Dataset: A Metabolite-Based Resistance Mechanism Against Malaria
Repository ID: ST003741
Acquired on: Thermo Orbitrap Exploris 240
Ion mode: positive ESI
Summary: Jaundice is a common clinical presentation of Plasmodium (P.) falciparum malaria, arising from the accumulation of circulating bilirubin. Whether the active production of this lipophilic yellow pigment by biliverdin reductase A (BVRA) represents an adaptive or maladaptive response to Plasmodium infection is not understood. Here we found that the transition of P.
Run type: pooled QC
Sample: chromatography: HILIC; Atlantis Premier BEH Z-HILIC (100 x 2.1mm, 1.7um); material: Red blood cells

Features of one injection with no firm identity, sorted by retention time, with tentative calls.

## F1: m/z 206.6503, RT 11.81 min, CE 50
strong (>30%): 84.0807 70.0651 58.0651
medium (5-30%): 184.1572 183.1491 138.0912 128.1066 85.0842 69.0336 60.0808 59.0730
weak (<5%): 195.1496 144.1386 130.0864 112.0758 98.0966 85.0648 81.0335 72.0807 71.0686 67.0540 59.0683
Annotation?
No confident formula. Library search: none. The spectrum may be mixed.

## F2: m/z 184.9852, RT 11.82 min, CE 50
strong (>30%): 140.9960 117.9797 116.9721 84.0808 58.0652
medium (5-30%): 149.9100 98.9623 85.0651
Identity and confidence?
Reads as inorganic or metal-containing ion. A better scan would help confirm this. (p = 0.78) The spectrum may be mixed.

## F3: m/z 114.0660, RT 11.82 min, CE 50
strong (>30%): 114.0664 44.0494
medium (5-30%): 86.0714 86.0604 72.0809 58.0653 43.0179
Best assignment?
[M+H]+ of C4H7N3O, probably Creatinine, CN1CC(=O)NC1=N. Class: Carboxylic acids and derivatives. (p = 0.87).
Peaks: 43.0179 C2H3O+ loss of C2H5N3 | 44.0494 C2H6N+ loss of C2H2N2O | 58.0653 C3H8N+ loss of CN2O | 86.0714 C3H8N3+ loss of CO | 114.0664 C4H8N3O+ precursor
Possible structures for C4H7N3O [M+H]+ (probability): 0.87 Creatinine, CN1CC(=O)NC1=N | 0.13 something else

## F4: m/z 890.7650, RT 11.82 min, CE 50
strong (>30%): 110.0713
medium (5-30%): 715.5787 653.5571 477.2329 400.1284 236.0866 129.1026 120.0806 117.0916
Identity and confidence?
Low-mass fragments fit 129.1026 C6H13N2O+, 120.0806 C8H10N+, 110.0713 C5H8N3+. Possible markers: 120.0806 (phenylalanine immonium), 110.0713 (histidine immonium). No confident formula. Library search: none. The spectrum may be mixed.

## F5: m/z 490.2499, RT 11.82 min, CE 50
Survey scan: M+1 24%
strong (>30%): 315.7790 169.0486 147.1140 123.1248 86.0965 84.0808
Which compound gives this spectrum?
Likely formula C20H35N5O9 ([M+H]+, ion C20H36N5O9+). (p = 0.78).
Peaks: 84.0808 C5H10N+ | 86.0965 C5H12N+ | 169.0486 C8H9O4+

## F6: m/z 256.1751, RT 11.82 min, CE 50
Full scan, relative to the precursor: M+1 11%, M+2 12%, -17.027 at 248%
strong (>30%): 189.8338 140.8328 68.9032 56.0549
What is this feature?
The ion is C10H26NO6+. This ion alone may not settle the call. Much of the strong signal is not assigned to this ion.

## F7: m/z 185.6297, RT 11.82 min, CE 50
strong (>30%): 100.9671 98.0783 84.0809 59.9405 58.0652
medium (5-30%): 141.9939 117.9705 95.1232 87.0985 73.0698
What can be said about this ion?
No confident formula. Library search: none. The spectrum may be mixed.

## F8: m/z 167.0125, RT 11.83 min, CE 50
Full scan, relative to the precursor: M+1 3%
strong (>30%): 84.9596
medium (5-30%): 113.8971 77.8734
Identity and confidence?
Likely calcium adduct ion: CaC5H7N2O2+. A better scan would help confirm this. (p = 0.87)
